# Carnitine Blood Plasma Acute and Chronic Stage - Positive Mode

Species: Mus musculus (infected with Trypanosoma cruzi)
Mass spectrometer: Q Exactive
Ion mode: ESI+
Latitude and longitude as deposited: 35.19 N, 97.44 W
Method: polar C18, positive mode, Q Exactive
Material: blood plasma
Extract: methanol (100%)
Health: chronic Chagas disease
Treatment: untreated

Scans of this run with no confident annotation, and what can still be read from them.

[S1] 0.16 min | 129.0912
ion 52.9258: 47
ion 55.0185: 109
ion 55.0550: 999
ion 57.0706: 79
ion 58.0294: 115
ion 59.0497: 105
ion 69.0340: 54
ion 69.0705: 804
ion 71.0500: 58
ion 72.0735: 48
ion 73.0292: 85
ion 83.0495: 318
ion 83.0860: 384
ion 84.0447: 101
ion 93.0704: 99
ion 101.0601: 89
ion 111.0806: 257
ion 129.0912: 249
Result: Likely formula C7H12O2 ([M+H]+, ion C7H13O2+).
Annotated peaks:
  55.0185: C3H3O+ (loss of C4H10O)
  55.0550: C4H7+ (loss of C3H6O2)
  57.0706: C4H9+ (loss of C3H4O2)
  59.0497: C3H7O+ (loss of C4H6O)
  69.0340: C4H5O+ (loss of C3H8O)
  69.0705: C5H9+ (loss of C2H4O2)
  71.0500: C4H7O+ (loss of C3H6O)
  73.0292: C3H5O2+ (loss of C4H8)
  83.0495: C5H7O+ (loss of C2H6O)
  83.0860: C6H11+ (loss of CH2O2)
  93.0704: C7H9+ (loss of 2 H2O)
  101.0601: C5H9O2+ (loss of C2H4)
  111.0806: C7H11O+ (loss of H2O)
  129.0912: C7H13O2+ precursor

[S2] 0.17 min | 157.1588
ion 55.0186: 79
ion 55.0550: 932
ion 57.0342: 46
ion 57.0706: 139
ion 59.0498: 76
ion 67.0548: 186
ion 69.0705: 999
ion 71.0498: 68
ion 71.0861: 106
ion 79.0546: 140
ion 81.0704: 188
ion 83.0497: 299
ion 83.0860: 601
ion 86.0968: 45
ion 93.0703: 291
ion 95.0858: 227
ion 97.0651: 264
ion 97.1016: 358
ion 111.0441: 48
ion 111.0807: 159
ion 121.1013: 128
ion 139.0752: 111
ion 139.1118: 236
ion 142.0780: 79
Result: Likely formula C10H20O ([M+H]+, ion C10H21O+).
Annotated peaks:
  55.0550: C4H7+
  57.0342: C3H5O+
  57.0706: C4H9+
  59.0498: C3H7O+ (loss of C7H14)
  67.0548: C5H7+ (loss of C5H14O)
  69.0705: C5H9+ (loss of C5H12O)
  71.0498: C4H7O+ (loss of C6H14)
  71.0861: C5H11+ (loss of C5H10O)
  81.0704: C6H9+ (loss of C4H12O)
  83.0860: C6H11+ (loss of C4H10O)
  95.0858: C7H11+ (loss of C3H10O)
  97.1016: C7H13+ (loss of C3H8O)

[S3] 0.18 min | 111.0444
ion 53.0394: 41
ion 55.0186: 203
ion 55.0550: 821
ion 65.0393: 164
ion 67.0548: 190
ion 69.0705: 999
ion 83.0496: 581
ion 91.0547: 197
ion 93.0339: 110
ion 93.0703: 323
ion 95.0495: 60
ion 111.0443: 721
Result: Likely formula C6H6O2 ([M+H]+, ion C6H7O2+).
Annotated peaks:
  53.0394: C4H5+ (loss of C2H2O2)
  55.0186: C3H3O+ (loss of C3H4O)
  55.0550: C4H7+ (loss of C2O2)
  65.0393: C5H5+ (loss of CH2O2)
  67.0548: C5H7+ (loss of CO2)
  83.0496: C5H7O+ (loss of CO)
  93.0339: C6H5O+ (loss of H2O)
  111.0443: C6H7O2+ precursor

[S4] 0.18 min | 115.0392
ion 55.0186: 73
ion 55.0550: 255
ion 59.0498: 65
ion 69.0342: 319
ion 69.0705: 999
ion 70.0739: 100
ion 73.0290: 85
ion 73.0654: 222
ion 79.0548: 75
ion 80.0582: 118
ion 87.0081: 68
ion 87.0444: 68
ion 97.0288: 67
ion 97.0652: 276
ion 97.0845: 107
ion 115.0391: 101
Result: Likely formula C5H6O3 ([M+H]+, ion C5H7O3+).

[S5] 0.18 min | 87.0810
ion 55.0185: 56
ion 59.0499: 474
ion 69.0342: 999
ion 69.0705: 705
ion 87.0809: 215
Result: Likely formula C5H10O ([M+H]+, ion C5H11O+). Class: Organooxygen compounds.
Structure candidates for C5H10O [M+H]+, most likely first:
  36% 2-methyl-3-buten-2-ol, C=CC(C)(C)O
  8% Cyclopentanol, OC1CCCC1
  3% 2-Pentanone, CCCC(C)=O
  3% Isovaleraldehyde, CC(C)CC=O
  3% 2-methylbutanal, CCC(C)C=O
  47% not listed
Annotated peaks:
  59.0499: C3H7O+ (loss of C2H4)
  69.0705: C5H9+ (loss of H2O)
  87.0809: C5H11O+ precursor

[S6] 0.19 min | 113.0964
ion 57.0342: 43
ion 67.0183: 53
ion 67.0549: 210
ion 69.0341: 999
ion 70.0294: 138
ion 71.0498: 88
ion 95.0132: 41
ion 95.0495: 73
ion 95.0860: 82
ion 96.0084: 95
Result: Likely formula C7H12O ([M+H]+, ion C7H13O+).
Structure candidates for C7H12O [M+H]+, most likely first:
  26% 4-Heptenal, CCC=CCCC=O
  7% 2-methylcyclohexanone, CC1CCCCC1=O
  5% 1-Hepten-3-one, C=CC(=O)CCCC
  3% 1,6-Heptadien-4-ol, C=CCC(O)CC=C
  59% not listed
Annotated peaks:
  57.0342: C3H5O+ (loss of C4H8)
  67.0549: C5H7+ (loss of C2H6O)
  69.0341: C4H5O+ (loss of C3H8)
  71.0498: C4H7O+ (loss of C3H6)
  95.0860: C7H11+ (loss of H2O)

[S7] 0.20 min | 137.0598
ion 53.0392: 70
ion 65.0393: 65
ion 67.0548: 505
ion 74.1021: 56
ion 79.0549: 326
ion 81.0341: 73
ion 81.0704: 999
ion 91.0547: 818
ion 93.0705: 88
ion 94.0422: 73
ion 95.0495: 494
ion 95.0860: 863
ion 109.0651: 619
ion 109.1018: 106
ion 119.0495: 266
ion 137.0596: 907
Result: Likely formula C8H8O2 ([M+H]+, ion C8H9O2+).
Structure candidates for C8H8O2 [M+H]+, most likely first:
  10% Phenylacetic acid, O=C(O)Cc1ccccc1
  4% 4-Hydroxyphenylacetaldehyde, O=CCc1ccc(O)cc1
  86% not listed
Annotated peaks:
  53.0392: C4H5+ (loss of C4H4O2)
  65.0393: C5H5+ (loss of C3H4O2)
  67.0548: C5H7+ (loss of C3H2O2)
  79.0549: C6H7+ (loss of C2H2O2)
  81.0341: C5H5O+ (loss of C3H4O)
  81.0704: C6H9+ (loss of C2O2)
  91.0547: C7H7+ (loss of CH2O2)
  93.0705: C7H9+ (loss of CO2)
  95.0495: C6H7O+ (loss of C2H2O)
  109.0651: C7H9O+ (loss of CO)
  119.0495: C8H7O+ (loss of H2O)
  137.0596: C8H9O2+ precursor

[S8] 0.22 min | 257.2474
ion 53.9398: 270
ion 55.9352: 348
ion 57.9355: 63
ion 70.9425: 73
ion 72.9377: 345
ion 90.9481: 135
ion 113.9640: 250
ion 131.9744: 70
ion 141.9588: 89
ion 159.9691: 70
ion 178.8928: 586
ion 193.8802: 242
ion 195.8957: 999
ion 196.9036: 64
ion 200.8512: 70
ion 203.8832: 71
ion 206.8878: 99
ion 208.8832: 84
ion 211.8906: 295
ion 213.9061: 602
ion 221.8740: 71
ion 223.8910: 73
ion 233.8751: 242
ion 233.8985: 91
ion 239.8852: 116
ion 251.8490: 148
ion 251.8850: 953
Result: Likely inorganic or metal-containing ion.

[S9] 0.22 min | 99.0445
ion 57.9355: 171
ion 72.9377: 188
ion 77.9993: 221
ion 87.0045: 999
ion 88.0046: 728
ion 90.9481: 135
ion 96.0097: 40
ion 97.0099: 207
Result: The ion is C5H7O2+. This scan alone may not settle the call. Much of the strong signal is not assigned to this ion.

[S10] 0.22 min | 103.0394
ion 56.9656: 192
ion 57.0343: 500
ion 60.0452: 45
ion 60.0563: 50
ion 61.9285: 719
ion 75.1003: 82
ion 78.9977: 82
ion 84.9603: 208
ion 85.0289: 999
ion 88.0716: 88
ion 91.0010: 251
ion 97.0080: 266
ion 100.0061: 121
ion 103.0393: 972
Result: The ion is C4H7O3+. Possibly formed in the source.

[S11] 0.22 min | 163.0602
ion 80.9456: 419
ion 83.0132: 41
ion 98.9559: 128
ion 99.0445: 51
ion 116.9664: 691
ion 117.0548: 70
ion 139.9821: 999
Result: The ion is C6H11O5+. Much of the strong signal is not assigned to this ion.

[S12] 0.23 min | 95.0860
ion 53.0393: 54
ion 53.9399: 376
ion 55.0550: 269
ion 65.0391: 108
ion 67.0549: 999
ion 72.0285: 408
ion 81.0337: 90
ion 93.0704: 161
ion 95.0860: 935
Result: The ion is C7H11+. This scan alone may not settle the call.
Structure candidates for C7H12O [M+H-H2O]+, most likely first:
  12% 2E,4Z-Heptadien-1-ol, CCC=CC=CCO
  88% not listed
Annotated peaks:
  53.0393: C4H5+ (loss of C3H6)
  55.0550: C4H7+ (loss of C3H4)
  65.0391: C5H5+ (loss of C2H6)
  67.0549: C5H7+ (loss of C2H4)
  95.0860: C7H11+ precursor

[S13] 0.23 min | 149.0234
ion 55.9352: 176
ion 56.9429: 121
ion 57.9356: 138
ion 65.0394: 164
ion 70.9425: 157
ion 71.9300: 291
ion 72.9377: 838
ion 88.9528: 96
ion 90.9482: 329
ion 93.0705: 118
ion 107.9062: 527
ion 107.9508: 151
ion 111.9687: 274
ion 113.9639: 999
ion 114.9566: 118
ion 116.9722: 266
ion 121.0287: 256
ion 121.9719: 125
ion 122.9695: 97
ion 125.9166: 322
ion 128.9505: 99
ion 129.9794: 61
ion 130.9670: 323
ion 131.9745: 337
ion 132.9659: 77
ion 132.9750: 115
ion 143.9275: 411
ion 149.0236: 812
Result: Likely inorganic or metal-containing ion.

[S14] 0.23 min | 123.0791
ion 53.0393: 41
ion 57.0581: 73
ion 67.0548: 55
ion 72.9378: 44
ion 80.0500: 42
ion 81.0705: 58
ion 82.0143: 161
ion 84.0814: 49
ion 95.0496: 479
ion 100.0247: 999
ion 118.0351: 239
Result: Likely formula C8H10O ([M+H]+, ion C8H11O+). Much of the strong signal is not assigned to this ion.

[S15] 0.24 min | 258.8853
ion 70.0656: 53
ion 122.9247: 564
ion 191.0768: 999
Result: Likely inorganic or metal-containing ion. This scan alone may not settle the call.

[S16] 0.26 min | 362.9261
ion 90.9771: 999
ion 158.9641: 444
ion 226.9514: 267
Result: Likely inorganic or metal-containing ion.

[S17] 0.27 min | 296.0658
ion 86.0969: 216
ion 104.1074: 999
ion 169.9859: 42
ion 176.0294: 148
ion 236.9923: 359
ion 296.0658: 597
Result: [M+K]+ of C8H20NO6P, probably Glycero-3-phosphocholine, C[N+](C)(C)CCOP(=O)([O-])OCC(O)CO.
Structure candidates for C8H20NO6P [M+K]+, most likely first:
  78% Glycero-3-phosphocholine, C[N+](C)(C)CCOP(=O)([O-])OCC(O)CO
  22% not listed
Annotated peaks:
  86.0969: C5H12N+
  104.1074: C5H14NO+ choline
  236.9923: C5H11KO6P+ (loss of C3H9N)
  296.0658: C8H20KNO6P+ precursor

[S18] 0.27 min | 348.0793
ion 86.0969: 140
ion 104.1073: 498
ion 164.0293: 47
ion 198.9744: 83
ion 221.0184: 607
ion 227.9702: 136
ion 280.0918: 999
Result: Low-mass fragments fit 104.1073 C5H14NO+, 86.0969 C5H12N+. Commonly read as 104.1073 (choline), though other structures fit.

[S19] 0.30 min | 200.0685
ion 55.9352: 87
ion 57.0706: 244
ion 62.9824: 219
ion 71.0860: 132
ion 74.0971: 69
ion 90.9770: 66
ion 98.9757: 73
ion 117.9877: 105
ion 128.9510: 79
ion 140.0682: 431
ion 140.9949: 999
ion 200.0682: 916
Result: Likely formula C7H15NO3 ([M+K]+, ion C7H15KNO3+). This ion alone may not settle the call.
Annotated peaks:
  57.0706: C4H9+
  71.0860: C5H11+
  74.0971: C4H12N+
  140.9949: C4H6KO3+ (loss of C3H9N)
  200.0682: C7H15KNO3+ precursor
